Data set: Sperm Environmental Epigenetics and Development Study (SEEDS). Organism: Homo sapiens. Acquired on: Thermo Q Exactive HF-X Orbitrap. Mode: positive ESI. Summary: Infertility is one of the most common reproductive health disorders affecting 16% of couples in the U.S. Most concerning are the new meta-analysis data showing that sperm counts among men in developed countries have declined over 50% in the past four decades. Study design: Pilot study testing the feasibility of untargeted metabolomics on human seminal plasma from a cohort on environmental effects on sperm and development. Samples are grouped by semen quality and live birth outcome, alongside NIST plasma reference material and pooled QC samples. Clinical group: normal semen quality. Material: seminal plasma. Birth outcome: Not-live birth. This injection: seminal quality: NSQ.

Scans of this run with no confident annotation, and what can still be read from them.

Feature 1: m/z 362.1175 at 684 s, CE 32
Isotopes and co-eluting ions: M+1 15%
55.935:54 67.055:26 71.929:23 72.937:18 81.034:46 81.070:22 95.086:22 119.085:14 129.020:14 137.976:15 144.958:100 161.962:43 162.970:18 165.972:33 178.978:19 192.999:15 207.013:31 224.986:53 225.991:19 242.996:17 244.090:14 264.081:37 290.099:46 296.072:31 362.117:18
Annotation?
Probably not a sample metabolite as such: iron adduct ion, FeC18H26O4+. (p = 0.86)

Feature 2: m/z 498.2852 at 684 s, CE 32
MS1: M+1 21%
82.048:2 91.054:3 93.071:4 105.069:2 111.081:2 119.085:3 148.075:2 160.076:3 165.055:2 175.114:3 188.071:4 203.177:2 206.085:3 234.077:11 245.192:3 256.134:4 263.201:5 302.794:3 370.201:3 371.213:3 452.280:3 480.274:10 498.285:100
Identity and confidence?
Ion formula probably C29H40NO6+. (p = 0.80).
Assigned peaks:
- 91.054 = C7H7+
- 93.071 = C7H9+
- 105.069 = C8H9+
- 111.081 = C7H11O+
- 119.085 = C9H11+
- 148.075 = C9H10NO+
- 160.076 = C10H10NO+
- 165.055 = C9H9O3+
- 188.071 = C11H10NO2+
- 234.077 = C12H12NO4+
- 256.134 = C16H18NO2+
- 263.201 = C17H27O2+
- 370.201 = C22H28NO4+
- 452.280 = C28H38NO4+ (CH2O2 lost)
- 480.274 = C29H38NO5+ (H2O lost)
- 498.285 = precursor
Chance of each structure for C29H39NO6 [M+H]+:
- 12% CC1=CC(=O)C2CC(=O)C3C(C)(CC45OC(=O)CC3(C)C4(C)CCC34CC(O)C(C)C(CN35)O4)C2C1
- 6% 30-hydroxynorzoanthamine, CC1=CC(=O)C2CC(=O)C3C(C)(CC45OC(=O)CC3(C)C4(C)CCC34CC(CO)CC(CN35)O4)C2C1
- 6% 3-hydroxynorzoanthamine, CC1=CC(=O)C2CC(=O)C3C(C)(CC45OC(=O)CC3(C)C4(C)CCC34CC(C)C(O)C(CN35)O4)C2C1
- 76% none of these

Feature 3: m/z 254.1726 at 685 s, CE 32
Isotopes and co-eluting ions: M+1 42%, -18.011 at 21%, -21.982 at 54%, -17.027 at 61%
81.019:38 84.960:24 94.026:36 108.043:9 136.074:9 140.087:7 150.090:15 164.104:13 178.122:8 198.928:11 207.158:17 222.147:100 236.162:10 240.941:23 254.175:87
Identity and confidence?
Neutral losses: H2O to 236.162, CH4O to 222.147.
